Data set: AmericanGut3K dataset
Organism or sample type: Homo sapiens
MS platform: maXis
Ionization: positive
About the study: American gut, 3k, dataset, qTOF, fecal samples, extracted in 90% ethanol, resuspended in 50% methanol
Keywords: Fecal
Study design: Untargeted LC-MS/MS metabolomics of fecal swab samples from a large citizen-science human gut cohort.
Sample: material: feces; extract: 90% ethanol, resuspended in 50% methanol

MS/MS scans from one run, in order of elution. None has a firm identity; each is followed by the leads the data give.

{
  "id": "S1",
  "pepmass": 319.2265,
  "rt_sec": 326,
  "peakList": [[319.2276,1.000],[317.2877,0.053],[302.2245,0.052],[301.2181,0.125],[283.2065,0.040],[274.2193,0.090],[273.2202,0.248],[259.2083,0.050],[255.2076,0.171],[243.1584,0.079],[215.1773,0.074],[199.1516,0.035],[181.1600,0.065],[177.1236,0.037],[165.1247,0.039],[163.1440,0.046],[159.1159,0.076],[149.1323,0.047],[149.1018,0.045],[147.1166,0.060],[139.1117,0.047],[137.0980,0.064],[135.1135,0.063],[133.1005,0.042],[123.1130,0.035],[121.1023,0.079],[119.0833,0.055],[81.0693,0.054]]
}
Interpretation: The ion is C20H31O3+.

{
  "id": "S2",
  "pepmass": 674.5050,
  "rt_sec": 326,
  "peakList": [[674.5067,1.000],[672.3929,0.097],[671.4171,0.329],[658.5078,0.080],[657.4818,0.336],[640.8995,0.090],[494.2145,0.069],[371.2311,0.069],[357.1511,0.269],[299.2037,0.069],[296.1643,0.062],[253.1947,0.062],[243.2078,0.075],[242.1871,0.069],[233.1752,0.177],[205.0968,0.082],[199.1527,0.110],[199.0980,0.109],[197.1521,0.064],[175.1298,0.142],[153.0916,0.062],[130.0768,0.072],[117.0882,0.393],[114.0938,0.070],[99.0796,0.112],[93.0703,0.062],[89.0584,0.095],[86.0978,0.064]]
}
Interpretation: Best ion formula, uncertain: C33H72NO12+. A better scan would help confirm this.

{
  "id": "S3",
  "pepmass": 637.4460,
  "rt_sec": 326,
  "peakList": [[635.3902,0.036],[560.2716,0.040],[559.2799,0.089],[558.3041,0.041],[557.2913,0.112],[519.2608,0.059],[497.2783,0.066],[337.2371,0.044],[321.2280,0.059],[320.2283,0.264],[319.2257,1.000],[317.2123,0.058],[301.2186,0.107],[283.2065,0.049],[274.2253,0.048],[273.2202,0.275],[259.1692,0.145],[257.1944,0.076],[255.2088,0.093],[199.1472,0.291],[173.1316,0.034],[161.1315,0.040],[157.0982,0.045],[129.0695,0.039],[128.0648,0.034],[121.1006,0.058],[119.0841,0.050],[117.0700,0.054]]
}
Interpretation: Best ion formula, uncertain: C40H61O6+. A better scan would help confirm this. (p = 0.84).
Peak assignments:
  m/z 117.0700 C9H9+
  m/z 121.1006 C9H13+
  m/z 161.1315 C12H17+
  m/z 199.1472 C15H19+
  m/z 259.1692 C17H23O2+
  m/z 273.2202 C19H29O+
  m/z 319.2257 C20H31O3+
  m/z 337.2371 C20H33O4+

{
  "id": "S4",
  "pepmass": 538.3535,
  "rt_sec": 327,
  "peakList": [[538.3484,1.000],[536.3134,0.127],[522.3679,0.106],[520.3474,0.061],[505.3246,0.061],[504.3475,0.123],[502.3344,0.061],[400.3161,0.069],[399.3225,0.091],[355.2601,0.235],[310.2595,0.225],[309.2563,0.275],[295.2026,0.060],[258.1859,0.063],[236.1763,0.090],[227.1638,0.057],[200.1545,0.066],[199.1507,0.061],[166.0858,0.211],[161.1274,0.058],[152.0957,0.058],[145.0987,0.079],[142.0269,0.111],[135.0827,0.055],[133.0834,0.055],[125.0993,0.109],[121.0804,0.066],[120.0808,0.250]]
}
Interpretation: By mass alone: 120.0808 C8H10N+. Commonly read as 120.0808 (phenylalanine immonium), though other structures fit.

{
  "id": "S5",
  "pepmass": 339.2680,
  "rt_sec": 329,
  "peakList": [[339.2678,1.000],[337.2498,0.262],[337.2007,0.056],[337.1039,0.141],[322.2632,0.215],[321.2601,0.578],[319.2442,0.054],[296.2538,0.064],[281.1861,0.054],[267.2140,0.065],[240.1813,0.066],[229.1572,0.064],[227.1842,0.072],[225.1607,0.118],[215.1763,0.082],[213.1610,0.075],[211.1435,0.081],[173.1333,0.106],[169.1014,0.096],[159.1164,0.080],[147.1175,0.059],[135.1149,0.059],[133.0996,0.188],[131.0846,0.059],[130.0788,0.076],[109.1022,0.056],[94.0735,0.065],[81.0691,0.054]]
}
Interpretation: Best ion formula, uncertain: C24H35O+.

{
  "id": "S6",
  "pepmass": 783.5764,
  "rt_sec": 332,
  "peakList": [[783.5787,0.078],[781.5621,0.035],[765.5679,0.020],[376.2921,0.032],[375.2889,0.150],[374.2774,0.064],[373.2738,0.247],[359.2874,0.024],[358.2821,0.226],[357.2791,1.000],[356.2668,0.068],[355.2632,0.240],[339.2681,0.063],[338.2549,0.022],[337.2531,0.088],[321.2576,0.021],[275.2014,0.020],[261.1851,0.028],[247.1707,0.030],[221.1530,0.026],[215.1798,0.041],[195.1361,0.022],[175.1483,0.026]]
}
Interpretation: Tentatively CC(CCC(=O)O)C1CCC2C3C(O)CC4CC(OC(=O)CCC(C)C5CCC6C7C(O)CC8CC(O)CCC8(C)C7CC(O)C56C)CCC4(C)C3CCC12C or a related isomer (C48H78O8, [M+H]+). (p = 0.52).
Peak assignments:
  m/z 215.1798 C16H23+
  m/z 337.2531 C24H33O+
  m/z 339.2681 C24H35O+
  m/z 355.2632 C24H35O2+
  m/z 357.2791 C24H37O2+
  m/z 373.2738 C24H37O3+
  m/z 375.2889 C24H39O3+
  m/z 783.5787 C48H79O8+ (precursor)
Candidates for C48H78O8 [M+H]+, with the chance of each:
  CC(CCC(=O)O)C1CCC2C3C(O)CC4CC(OC(=O)CCC(C)C5CCC6C7C(O)CC8CC(O)CCC8(C)C7CC(O)C56C)CCC4(C)C3CCC12C 38%
  CC(CCC(=O)OC1CCC2(C)C(C1)CC(O)C1C2CC(O)C2(C)C(C(C)CCC(=O)O)CCC12)C1CCC2C3CCC4CC(O)CCC4(C)C3CC(O)C12C 10%
  CC(CCC(=O)OC1CCC2(C)C(C1)CC(O)C1C2CC(O)C2(C)C(C(C)CCC(=O)O)CCC12)C1CCC2C3C(O)CC4CC(O)CCC4(C)C3CCC12C 7%
  other 45%

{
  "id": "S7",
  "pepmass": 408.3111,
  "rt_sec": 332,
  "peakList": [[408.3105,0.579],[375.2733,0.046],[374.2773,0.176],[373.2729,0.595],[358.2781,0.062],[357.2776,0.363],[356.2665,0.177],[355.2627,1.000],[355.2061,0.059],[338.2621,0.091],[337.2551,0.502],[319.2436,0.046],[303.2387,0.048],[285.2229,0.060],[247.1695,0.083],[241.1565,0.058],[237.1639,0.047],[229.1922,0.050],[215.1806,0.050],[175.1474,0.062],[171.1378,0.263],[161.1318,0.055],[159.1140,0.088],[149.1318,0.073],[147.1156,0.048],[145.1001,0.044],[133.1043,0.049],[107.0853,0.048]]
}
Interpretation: Tentatively 7alpha-hydroxy-3-oxo-5beta-cholan-24-oate, CC(CCC(=O)O)C1CCC2C3C(O)CC4CC(=O)CCC4(C)C3CCC12C or a related isomer (C24H38O4, [M+NH4]+). Class: Steroids and steroid derivatives. (p = 0.65).
Peak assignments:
  m/z 107.0853 C8H11+
  m/z 145.1001 C11H13+
  m/z 147.1156 C11H15+
  m/z 149.1318 C11H17+
  m/z 161.1318 C12H17+
  m/z 171.1378 C10H19O2+
  m/z 175.1474 C13H19+
  m/z 247.1695 C16H23O2+
  m/z 355.2627 C24H35O2+
  m/z 373.2729 C24H37O3+
  m/z 408.3105 C24H42NO4+ (precursor)
Candidates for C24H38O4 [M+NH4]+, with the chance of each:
  7alpha-hydroxy-3-oxo-5beta-cholan-24-oate, CC(CCC(=O)O)C1CCC2C3C(O)CC4CC(=O)CCC4(C)C3CCC12C 39%
  12alpha-hydroxy-3-oxo-5beta-cholan-24-oate, CC(CCC(=O)O)C1CCC2C3CCC4CC(=O)CCC4(C)C3CC(O)C12C 24%
  3beta-Hydroxy-11-oxo-5beta-cholan-24-oic Acid, CC(CCC(=O)O)C1CCC2C3CCC4CC(O)CCC4(C)C3C(=O)CC12C 6%
  CC(CCC(=O)O)C1CCC2C3CC(=O)C4CC(O)CCC4(C)C3CCC12C 5%
  other 26%

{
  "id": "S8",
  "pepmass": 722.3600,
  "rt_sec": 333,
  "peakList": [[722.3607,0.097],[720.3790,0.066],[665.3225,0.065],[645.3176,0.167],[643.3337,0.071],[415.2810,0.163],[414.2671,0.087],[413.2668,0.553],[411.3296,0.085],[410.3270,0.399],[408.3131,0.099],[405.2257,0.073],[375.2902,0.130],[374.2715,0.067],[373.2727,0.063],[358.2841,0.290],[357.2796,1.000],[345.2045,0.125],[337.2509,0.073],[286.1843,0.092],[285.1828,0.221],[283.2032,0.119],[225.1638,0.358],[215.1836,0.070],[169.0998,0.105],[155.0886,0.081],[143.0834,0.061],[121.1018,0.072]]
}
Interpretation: Best ion formula, uncertain: C33H56NO16+. A better scan would help confirm this.

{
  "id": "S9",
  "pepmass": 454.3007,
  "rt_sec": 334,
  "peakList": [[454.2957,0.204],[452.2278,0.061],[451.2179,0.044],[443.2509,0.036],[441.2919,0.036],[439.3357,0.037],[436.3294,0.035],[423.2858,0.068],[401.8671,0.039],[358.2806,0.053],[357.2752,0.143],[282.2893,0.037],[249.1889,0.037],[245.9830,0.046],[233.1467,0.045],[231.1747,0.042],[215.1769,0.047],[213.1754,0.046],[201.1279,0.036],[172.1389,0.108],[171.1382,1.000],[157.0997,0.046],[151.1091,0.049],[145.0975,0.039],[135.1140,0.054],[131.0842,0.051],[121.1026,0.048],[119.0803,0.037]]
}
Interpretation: Likely formula C21H40O9 ([M+NH4]+, ion C21H44NO9+). A better scan would help confirm this. (p = 0.91).
Peak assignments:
  m/z 131.0842 C10H11+
  m/z 171.1382 C10H19O2+
  m/z 231.1747 C16H23O+
  m/z 454.2957 C21H44NO9+ (precursor)
Candidates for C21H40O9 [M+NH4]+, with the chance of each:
  CCCCCCCC(=O)OCCOCCOCCOCCOCCOCC(=O)OC 23%
  CCCCCCCC(=O)OCCOCCOCCOCCOCCOCCC(=O)O 22%
  other 55%

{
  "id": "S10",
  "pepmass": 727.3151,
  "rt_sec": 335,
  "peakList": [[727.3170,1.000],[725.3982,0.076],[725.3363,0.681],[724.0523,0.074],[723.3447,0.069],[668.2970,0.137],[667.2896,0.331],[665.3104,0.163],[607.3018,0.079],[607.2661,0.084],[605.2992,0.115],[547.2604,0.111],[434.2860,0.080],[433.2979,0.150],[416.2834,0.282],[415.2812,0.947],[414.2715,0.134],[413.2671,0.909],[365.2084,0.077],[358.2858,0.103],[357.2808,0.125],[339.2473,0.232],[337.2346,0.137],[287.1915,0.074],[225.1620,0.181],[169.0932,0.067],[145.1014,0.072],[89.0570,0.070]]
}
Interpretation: Best ion formula, uncertain: C33H52NaO16+. Another ion of the same compound would help confirm this. (p = 0.50).
Peak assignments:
  m/z 145.1014 C11H13+
  m/z 337.2346 C18H34NaO4+
  m/z 358.2858 C24H38O2+•
  m/z 365.2084 C22H30NaO3+
  m/z 413.2671 C26H37O4+
  m/z 415.2812 C24H40NaO4+
  m/z 547.2604 C22H43O15+
  m/z 605.2992 C25H49O16+
  m/z 665.3104 C32H50NaO13+
  m/z 667.2896 C31H48NaO14+
  m/z 668.2970 C31H49NaO14+•
  m/z 727.3170 C33H52NaO16+ (precursor)

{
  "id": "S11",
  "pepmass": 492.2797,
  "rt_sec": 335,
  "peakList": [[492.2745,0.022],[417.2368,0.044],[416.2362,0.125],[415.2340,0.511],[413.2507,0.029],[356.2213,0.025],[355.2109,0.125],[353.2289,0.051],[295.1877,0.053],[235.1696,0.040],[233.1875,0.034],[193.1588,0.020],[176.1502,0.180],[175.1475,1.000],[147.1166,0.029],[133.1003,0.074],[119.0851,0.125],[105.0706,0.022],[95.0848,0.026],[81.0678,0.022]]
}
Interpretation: Likely formula C23H38O10 ([M+NH4]+, ion C23H42NO10+). Class: Carboxylic acids and derivatives. (p = 0.87).
Peak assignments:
  m/z 119.0851 C9H11+
  m/z 133.1003 C10H13+
  m/z 175.1475 C13H19+
  m/z 355.2109 C19H31O6+
  m/z 492.2745 C23H42NO10+ (precursor)
Candidates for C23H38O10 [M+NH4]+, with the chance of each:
  (4,6,7,9-tetraacetyloxy-5-propyldecan-2-yl) acetate, CCCC(C(CC(C)OC(C)=O)OC(C)=O)C(OC(C)=O)C(CC(C)OC(C)=O)OC(C)=O 9%
  CCCC(CC(CC(CC(CC(C)OC(C)=O)OC(C)=O)OC(C)=O)OC(C)=O)OC(C)=O (in silico) 5%
  other 86%

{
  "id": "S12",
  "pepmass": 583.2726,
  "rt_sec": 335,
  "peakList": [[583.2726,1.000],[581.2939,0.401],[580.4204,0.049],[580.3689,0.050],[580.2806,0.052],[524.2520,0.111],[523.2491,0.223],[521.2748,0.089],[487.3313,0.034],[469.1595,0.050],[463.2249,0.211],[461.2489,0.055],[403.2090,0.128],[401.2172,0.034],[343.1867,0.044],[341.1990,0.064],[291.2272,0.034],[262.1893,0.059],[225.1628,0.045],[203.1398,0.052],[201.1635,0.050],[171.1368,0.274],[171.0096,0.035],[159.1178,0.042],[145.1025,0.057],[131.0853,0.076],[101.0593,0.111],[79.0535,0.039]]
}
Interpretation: Best ion formula, uncertain: C27H44NaO12+.

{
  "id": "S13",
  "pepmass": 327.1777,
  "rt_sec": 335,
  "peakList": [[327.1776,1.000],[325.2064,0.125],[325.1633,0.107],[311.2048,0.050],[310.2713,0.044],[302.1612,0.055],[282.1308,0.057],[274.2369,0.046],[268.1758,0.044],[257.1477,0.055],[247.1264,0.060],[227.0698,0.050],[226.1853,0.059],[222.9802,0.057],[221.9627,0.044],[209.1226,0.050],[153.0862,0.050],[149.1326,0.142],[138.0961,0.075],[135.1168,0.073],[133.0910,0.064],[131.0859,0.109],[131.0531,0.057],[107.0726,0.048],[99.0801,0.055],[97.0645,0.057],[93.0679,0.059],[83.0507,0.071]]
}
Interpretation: Best ion formula, uncertain: C15H28NaO6+. Another ion of the same compound would help confirm this.

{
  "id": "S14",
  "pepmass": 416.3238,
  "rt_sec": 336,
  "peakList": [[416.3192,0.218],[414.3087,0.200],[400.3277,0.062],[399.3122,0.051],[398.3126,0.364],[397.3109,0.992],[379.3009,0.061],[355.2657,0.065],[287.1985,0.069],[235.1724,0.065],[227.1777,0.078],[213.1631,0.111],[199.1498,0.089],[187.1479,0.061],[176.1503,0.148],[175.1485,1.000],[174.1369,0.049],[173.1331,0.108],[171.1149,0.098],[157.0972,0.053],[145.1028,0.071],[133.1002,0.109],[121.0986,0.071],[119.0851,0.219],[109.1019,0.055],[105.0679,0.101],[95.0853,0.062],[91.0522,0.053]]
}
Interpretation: By mass alone: 157.0972 C7H13N2O2+, 133.1002 C10H13+, 119.0851 C9H11+, 95.0853 C7H11+.

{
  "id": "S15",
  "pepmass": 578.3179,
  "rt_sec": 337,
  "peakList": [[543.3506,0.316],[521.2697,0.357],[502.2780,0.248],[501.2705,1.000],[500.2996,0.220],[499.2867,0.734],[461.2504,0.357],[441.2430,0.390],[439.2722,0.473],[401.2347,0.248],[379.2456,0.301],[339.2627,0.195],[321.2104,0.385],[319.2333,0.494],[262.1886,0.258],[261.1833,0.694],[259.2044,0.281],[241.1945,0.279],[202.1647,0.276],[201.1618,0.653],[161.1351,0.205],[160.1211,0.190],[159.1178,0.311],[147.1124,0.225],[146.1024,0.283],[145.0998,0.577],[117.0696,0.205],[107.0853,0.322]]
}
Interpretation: Best ion formula, uncertain: C27H48NO12+. A better scan would help confirm this.

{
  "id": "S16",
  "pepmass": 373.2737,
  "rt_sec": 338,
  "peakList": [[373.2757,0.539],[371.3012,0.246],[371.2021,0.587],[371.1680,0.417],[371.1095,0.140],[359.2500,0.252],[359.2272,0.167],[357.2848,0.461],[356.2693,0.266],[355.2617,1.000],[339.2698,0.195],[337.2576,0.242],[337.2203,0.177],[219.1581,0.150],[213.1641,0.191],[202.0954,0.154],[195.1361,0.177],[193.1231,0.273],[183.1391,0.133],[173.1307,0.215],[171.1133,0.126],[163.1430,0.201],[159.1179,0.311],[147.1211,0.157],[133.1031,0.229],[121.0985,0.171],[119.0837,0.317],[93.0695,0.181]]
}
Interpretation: Mass differences fit H2O to 355.2617. By mass alone: 163.1430 C7H19N2O2+, 93.0695 C7H9+.

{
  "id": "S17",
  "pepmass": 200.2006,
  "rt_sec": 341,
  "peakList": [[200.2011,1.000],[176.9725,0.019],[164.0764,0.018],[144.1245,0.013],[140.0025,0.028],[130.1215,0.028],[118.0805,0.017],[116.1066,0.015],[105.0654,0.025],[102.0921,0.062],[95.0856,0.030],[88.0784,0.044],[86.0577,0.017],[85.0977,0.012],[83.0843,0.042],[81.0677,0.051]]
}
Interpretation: Likely formula C12H25NO ([M+H]+, ion C12H26NO+).

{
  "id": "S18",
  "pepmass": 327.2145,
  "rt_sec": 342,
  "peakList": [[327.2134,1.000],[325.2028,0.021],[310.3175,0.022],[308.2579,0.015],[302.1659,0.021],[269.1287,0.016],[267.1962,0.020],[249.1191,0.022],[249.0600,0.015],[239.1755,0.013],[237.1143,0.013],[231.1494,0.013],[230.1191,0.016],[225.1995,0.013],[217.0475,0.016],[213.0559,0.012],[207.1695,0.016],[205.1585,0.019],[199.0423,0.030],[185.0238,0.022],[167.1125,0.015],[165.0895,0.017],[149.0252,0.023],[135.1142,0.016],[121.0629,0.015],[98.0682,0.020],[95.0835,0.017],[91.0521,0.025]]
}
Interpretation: The ion is C16H32NaO5+. Another ion of the same compound would help confirm this.

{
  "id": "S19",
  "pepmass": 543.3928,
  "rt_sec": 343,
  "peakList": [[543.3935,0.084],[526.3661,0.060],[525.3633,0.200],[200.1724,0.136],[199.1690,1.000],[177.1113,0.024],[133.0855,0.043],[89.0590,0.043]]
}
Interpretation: Best ion formula, uncertain: C26H56NO10+. What was isolated is the M+1 isotope of that ion. (p = 0.50)
